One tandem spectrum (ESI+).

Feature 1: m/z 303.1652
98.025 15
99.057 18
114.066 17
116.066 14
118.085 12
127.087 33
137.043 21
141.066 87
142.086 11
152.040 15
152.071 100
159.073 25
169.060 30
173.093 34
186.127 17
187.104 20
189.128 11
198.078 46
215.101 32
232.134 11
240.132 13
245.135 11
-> Ion formula probably C12H23N4O5+. The call may need more than this one scan. (p = 0.54). RT = 26 s.
Peaks:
- 240.132 = C11H18N3O3+ loss of CH5NO2
- 215.101 = C9H15N2O4+ loss of C3H8N2O
- 169.060 = C7H9N2O3+
- 152.071 = C8H10NO2+
- 142.086 = C7H12NO2+
- 141.066 = C6H9N2O2+
- 137.043 = C4H9O5+
- 127.087 = C6H11N2O+
- 114.066 = C4H8N3O+

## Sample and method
Source given for the study: animalia
Instrument: maXis
Preparation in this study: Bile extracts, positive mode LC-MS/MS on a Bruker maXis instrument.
Material: bile
Method: positive mode LC-MS/MS, maXis
Data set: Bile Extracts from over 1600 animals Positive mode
